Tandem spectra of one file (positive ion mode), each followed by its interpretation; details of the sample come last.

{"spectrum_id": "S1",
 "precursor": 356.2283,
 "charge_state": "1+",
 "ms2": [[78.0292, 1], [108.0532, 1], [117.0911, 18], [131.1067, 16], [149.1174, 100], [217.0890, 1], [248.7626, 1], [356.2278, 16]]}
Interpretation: Formula candidates: C15H34NO8+ (81% of fragment height). If right, neutral C15H30O8, [M+NH4]+. Under C15H34NO8+: peaks explained: 149.1174 C7H17O3+, 131.1067 C7H15O2+, 117.0911 C6H13O2+. Retention 86 s.

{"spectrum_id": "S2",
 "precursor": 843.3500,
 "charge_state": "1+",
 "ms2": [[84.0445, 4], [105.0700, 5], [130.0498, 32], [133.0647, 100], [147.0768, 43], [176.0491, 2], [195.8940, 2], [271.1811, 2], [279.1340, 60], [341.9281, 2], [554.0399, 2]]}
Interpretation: Low-mass fragments fit 147.0768 C5H11N2O3+, 130.0498 C5H8NO3+, 105.0700 C8H9+. Retention 87 s.

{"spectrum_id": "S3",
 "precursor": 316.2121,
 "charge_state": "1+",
 "ms2": [[81.0704, 2], [84.0809, 3], [85.0649, 3, "C5H9O+"], [86.0962, 3], [99.0439, 6, "C5H7O2+"], [102.0912, 2], [111.9397, 2], [115.0393, 2], [123.1170, 3], [132.1770, 1], [151.8674, 1], [159.0650, 18, "C7H11O4+ (C9H19NO lost)"], [176.0919, 21, "C7H14NO4+ (C9H16O lost)"], [189.0312, 2], [216.1231, 76, "C10H18NO4+ (C6H12O lost)"], [275.0732, 2], [293.0808, 3], [316.2117, 100, "C16H30NO5+ (precursor)"]]}
Interpretation: Tentatively COC(=O)CCC(=O)OCCN1C(C)(C)CC(O)CC1(C)C (C16H29NO5, [M+H]+). Retention 87 s.
Candidates for C16H29NO5 [M+H]+, with the chance of each: COC(=O)CCC(=O)OCCN1C(C)(C)CC(O)CC1(C)C, p=0.65; C=C(CC(=O)OC)OOCCN1C(C)(C)CC(O)CC1(C)C, p=0.06; COC(=O)CCC(=O)OCCN1C(C)(C)CCC(O)C1(C)C, p=0.03; none of these, p=0.26

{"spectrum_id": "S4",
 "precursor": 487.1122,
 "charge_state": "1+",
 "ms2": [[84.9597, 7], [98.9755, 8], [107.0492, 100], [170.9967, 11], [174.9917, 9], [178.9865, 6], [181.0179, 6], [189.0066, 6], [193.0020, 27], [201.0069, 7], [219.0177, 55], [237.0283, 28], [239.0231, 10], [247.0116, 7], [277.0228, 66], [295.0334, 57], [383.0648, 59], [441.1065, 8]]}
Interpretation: Low-mass fragments fit 107.0492 C7H7O+. Formula candidates: C18H23N4O10S+ (97% of fragment height). Retention 89 s.

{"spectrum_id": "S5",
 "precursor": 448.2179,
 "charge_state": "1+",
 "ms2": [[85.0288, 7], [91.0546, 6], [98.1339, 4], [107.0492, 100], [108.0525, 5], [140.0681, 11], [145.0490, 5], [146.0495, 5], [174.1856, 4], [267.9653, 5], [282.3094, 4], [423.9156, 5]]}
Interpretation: Low-mass fragments fit 107.0492 C7H7O+, 91.0546 C7H7+, 85.0288 C4H5O2+. Retention 92 s.

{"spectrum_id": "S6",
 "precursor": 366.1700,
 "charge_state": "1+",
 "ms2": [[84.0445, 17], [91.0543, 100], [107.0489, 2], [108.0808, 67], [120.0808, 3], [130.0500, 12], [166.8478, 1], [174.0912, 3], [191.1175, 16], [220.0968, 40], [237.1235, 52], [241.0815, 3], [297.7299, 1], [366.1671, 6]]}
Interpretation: Formula candidates: C14H28N3O6S+ (92% of fragment height). If right, neutral C14H27N3O6S, [M+H]+. Under C14H28N3O6S+: peaks explained: 237.1235 C12H17N2O3+, 220.0968 C12H14NO3+, 191.1175 C11H15N2O+, 130.0500 C5H8NO3+, 108.0808 C7H10N+, 91.0543 C7H7+, 84.0445 C4H6NO+. Retention 97 s.

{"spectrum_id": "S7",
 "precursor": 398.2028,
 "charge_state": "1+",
 "ms2": [[81.0701, 7, "C6H9+"], [85.0286, 100, "C4H5O2+"], [97.0285, 74, "C5H5O2+"], [99.0440, 8, "C5H7O2+"], [103.0390, 7, "C4H7O3+"], [109.0285, 8, "C6H5O2+"], [111.0804, 10, "C7H11O+"], [115.0390, 47, "C5H7O3+"], [127.0391, 45, "C6H7O3+"], [133.0496, 44, "C5H9O4+"], [145.0497, 74, "C6H9O4+"], [153.0910, 8, "C9H13O2+"], [163.0603, 24, "C6H11O5+"], [183.1018, 9, "C10H15O3+"], [195.1019, 10, "C11H15O3+"], [213.1125, 13, "C11H17O4+ (C5H15NO6 lost)"], [241.0714, 15], [259.0811, 11]]}
Interpretation: [M+NH4]+ of C16H28O10; a weak lead is C=C(C)CCOC1OC(COC2OCC(O)C(O)C2O)C(O)C(O)C1O or something close to it. Class: Fatty Acyls. Retention 101 s.
Candidates for C16H28O10 [M+NH4]+, with the chance of each: C=C(C)CCOC1OC(COC2OCC(O)C(O)C2O)C(O)C(O)C1O, p=0.08; C=C(C)CCOC1OC(COC2OC(CO)C(O)C2O)C(O)C(O)C1O, p=0.05; CCC=CCOC1OC(COC2OCC(O)C(O)C2O)C(O)C(O)C1O, p=0.05; none of these, p=0.82

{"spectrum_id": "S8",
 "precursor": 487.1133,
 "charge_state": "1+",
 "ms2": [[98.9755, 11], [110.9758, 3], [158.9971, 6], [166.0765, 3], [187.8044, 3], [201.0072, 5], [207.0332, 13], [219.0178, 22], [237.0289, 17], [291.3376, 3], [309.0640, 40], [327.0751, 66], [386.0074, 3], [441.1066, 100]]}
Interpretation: Reads as metal adduct ion. Retention 111 s.

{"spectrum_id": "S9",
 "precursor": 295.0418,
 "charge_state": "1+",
 "ms2": [[86.0238, 1], [87.0078, 2], [88.0217, 100, "C3H6NS+"], [88.0394, 13, "C3H6NO2+"], [110.0238, 1], [122.0093, 78], [128.0343, 9, "C5H6NO3+ (C4H9NO2S2 lost)"], [146.0448, 2], [156.0293, 19, "C6H6NO4+ (C3H9NOS2 lost)"], [174.0399, 40], [192.0148, 2]]}
Interpretation: Ion formula probably C9H15N2O5S2+. Another ion of the same compound would help confirm this. Retention 111 s.

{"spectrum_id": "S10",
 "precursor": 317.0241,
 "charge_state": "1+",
 "ms2": [[88.0216, 4], [102.0916, 1], [107.0491, 4], [110.0212, 3], [119.9933, 6], [130.0499, 1], [152.0320, 50, "C5H7NNaO3+ (C4H7NO2S2 lost)"], [163.0361, 20], [185.0181, 1], [185.9650, 3], [196.0217, 100], [197.0355, 2], [231.0237, 1], [273.0337, 5, "C8H14N2NaO3S2+ (CO2 lost)"], [317.0246, 13, "C9H14N2NaO5S2+ (precursor)"]]}
Interpretation: Ion formula probably C9H14N2NaO5S2+. Class: Carboxylic acids and derivatives. Retention 112 s.

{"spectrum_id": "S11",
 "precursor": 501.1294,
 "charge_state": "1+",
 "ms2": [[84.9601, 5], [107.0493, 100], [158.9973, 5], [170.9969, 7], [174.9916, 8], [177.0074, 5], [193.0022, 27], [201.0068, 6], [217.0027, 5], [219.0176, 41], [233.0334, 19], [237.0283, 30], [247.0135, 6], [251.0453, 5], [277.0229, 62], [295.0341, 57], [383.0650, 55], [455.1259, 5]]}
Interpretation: Reads as metal adduct ion. Retention 115 s.

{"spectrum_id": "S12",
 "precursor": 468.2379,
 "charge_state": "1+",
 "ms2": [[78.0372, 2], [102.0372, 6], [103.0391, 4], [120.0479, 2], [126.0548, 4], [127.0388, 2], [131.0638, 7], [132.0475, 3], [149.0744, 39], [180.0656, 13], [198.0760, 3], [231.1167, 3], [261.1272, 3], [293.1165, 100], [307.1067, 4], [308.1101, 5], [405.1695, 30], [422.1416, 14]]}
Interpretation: Formula candidates: C19H38N3O8S+ (90% of fragment height). Retention 118 s.

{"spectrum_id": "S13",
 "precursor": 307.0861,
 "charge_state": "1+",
 "ms2": [[81.0448, 1], [93.0335, 4, "C6H5O+"], [95.0606, 1], [96.0681, 1], [108.0446, 3, "C6H6NO+ (C7H9N3O2S lost)"], [116.0707, 1], [120.0444, 6, "C7H6NO+ (C6H9N3O2S lost)"], [122.0713, 3, "C6H8N3+ (C7H7NO3S lost)"], [123.0792, 9, "C6H9N3+•"], [124.0870, 27, "C6H10N3+ (C7H5NO3S lost)"], [136.0394, 10, "C7H6NO2+ (C6H9N3OS lost)"], [138.0549, 2, "C7H8NO2+ (C6H7N3OS lost)"], [148.0506, 5, "C7H6N3O+ (C6H9NO2S lost)"], [184.0065, 21, "C7H6NO3S+ (C6H9N3 lost)"], [204.0440, 37, "C6H10N3O3S+ (C7H5N lost)"], [213.1137, 1], [241.1086, 15, "C13H13N4O+ (H2O2S lost)"], [307.0858, 100, "C13H15N4O3S+ (precursor)"]]}
Interpretation: Likely Cc1cc(C)nc(NS(=O)(=O)c2ccc(NC=O)cc2)n1 (C13H14N4O3S, [M+H]+). Class: Benzene and substituted derivatives. Retention 119 s.
Candidates for C13H14N4O3S [M+H]+, with the chance of each: Cc1cc(C)nc(NS(=O)(=O)c2ccc(NC=O)cc2)n1, p=0.73; none of these, p=0.27

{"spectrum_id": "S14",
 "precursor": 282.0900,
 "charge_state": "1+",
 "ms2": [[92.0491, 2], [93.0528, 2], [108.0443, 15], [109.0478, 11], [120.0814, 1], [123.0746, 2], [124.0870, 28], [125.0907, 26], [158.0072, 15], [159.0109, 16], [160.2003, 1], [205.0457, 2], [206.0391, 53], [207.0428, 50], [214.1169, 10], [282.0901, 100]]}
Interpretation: Low-mass fragments fit 124.0870 C6H10N3+, 108.0443 C6H6NO+. Retention 121 s.

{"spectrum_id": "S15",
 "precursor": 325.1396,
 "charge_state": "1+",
 "ms2": [[79.0788, 1], [81.0337, 13, "C5H5O+"], [94.8702, 1], [97.0287, 6, "C5H5O2+"], [99.0443, 6, "C5H7O2+"], [100.8936, 1], [107.0491, 7, "C7H7O+"], [116.0708, 2], [117.9415, 1], [173.0706, 2], [175.0868, 3], [187.0981, 7], [191.0816, 100, "C10H11N2O2+ (C5H10O4 lost)"], [202.0531, 3], [233.0924, 1], [289.1179, 2], [307.1283, 40, "C15H19N2O5+ (H2O lost)"], [325.1358, 20, "C15H21N2O6+ (precursor)"]]}
Interpretation: Likely Quinoxalinedione + 2Methyl +, Cc1cc2[nH]c(=O)c(=O)n(CC(O)C(O)C(O)CO)c2cc1C (C15H20N2O6, [M+H]+). This scan alone may not settle the call. Retention 122 s.
Candidates for C15H20N2O6 [M+H]+, with the chance of each: Quinoxalinedione + 2Methyl +, Cc1cc2[nH]c(=O)c(=O)n(CC(O)C(O)C(O)CO)c2cc1C, p=0.74; none of these, p=0.26

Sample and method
Sample origin: Cucumis melo
Acquired on: Q Exactive
Sample: time: 5 days after seed treatment; treatment: Bacillus subtilis NCIB 3610 wild type; root section: mitad; extract: methanol; material: radicle section (root)
Project: Roots metabolome analysis bacteria
